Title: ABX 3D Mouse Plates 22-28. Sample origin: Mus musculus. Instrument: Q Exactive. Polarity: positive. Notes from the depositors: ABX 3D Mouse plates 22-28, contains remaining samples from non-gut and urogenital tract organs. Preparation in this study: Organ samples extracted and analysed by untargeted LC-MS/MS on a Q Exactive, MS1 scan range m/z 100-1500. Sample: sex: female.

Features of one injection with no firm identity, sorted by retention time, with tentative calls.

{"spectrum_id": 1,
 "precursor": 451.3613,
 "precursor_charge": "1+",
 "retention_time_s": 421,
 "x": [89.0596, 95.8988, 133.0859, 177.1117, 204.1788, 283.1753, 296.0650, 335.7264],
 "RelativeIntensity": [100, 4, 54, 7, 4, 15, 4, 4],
 "ann": ["", "", "", "", "", "C12H27O7+", "", ""]}
Interpretation: Tentatively Hexaethylene glycol monododecyl ether, CCCCCCCCCCCCOCCOCCOCCOCCOCCOCCO or a related isomer (C24H50O7, [M+H]+). (p = 0.54).
Possible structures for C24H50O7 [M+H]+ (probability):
- Hexaethylene glycol monododecyl ether, CCCCCCCCCCCCOCCOCCOCCOCCOCCOCCO 0.54
- none of these 0.46

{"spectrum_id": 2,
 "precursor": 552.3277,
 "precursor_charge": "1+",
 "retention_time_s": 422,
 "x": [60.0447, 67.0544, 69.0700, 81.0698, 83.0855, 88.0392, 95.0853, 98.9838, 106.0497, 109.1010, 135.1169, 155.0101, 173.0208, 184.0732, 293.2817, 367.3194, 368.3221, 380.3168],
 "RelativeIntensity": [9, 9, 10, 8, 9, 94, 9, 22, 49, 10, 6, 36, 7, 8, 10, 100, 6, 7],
 "ann": ["C2H6NO+", "C5H7+", "C5H9+", "C6H9+", "C6H11+", "C3H6NO2+", "C7H11+", "H4O4P+", "C3H8NO3+", "C8H13+", "C10H15+", "C3H8O5P+", "C3H10O6P+", "C5H15NO4P+", "", "C23H43O3+", "", ""]}
Interpretation: Tentatively the lipid LPS 20:1 (C26H50NO9P, [M+H]+). (p = 0.59)

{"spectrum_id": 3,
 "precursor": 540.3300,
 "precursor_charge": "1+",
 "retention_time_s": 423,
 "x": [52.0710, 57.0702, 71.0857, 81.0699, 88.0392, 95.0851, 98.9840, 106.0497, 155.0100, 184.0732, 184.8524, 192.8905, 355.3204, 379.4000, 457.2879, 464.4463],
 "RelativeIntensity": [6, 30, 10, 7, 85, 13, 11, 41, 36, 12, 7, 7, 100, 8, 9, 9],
 "ann": ["", "C4H9+", "C5H11+", "C6H9+", "C3H6NO2+", "C7H11+", "H4O4P+", "C3H8NO3+", "C3H8O5P+", "C5H15NO4P+", "", "", "C22H43O3+", "", "", ""]}
Interpretation: Tentatively the lipid LPS 19:0 (C25H50NO9P, [M+H]+). (p = 0.65)

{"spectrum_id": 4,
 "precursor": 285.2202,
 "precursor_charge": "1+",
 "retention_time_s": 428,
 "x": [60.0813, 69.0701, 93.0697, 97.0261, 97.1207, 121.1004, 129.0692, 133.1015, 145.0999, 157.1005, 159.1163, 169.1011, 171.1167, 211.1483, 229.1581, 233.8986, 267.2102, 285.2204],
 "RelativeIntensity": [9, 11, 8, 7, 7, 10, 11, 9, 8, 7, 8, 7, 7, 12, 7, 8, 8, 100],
 "ann": ["", "C5H9+", "C7H9+", "", "", "C9H13+", "C10H9+", "C10H13+", "C11H13+", "C12H13+", "C12H15+", "C13H13+", "C13H15+", "C16H19+ (C4H10O lost)", "C16H21O+ (C4H8 lost)", "", "C20H27+ (H2O lost)", "C20H29O+ (precursor)"]}
Interpretation: Likely formula C20H28O ([M+H]+, ion C20H29O+). Class: Prenol lipids. (p = 0.80).
Possible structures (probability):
- 3,4-didehydro retinol, CC(C=CC1=C(C)C=CCC1(C)C)=CC=CC(C)=CCO as [M+H]+ 0.32
- 4-hydroxyretinol, CC(C=CC1=C(C)C(O)CCC1(C)C)=CC=CC(C)=CCO as [M+H-H2O]+ 0.04
- none of these 0.64

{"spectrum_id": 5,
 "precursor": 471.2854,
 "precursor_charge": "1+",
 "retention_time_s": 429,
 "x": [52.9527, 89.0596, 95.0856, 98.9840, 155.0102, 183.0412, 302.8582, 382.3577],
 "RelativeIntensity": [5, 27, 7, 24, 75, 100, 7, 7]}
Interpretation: Formula candidates: C25H44O6P+ (score 0.61, explains 80%); C30H40NaO3+ (score 0.09, explains 80%). Top candidate: [M+H]+ of C25H43O6P. If C25H44O6P+: main product ions: 183.0412 C5H12O5P+, 155.0102 C3H8O5P+, 98.9840 H4O4P+, 95.0856 C7H11+.

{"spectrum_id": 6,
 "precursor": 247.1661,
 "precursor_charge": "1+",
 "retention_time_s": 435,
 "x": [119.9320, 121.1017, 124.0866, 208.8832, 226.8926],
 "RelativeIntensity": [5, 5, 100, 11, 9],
 "ann": ["", "", "C6H10N3+", "", ""]}
Interpretation: Likely formula C6H9N3 ([2M+H]+, ion C12H19N6+). Another ion of the same compound would help confirm this. (p = 0.76)

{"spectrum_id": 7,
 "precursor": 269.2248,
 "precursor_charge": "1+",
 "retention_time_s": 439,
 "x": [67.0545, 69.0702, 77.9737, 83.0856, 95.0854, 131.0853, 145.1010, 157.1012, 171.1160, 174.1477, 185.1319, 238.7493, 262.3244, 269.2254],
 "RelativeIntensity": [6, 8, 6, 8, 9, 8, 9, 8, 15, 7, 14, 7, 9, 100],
 "ann": ["C5H7+", "C5H9+", "", "C6H11+", "C7H11+", "C10H11+", "C11H13+", "C12H13+", "C13H15+ (C7H14 lost)", "", "C14H17+ (C6H12 lost)", "", "", "C20H29+ (precursor)"]}
Interpretation: Ion formula C20H29+; adduct and structure open. This scan alone may not settle the call. (p = 0.91)

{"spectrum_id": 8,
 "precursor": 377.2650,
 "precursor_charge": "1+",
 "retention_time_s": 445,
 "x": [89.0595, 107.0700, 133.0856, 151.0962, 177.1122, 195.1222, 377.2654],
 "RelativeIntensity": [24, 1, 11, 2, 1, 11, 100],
 "ann": ["", "C4H11O3+", "", "C6H15O4+", "", "", "C21H38NaO4+ (precursor)"]}
Interpretation: Tentatively the lipid MG 18:2 (C21H38O4, [M+Na]+). Another ion of the same compound would help confirm this. (p = 0.53)
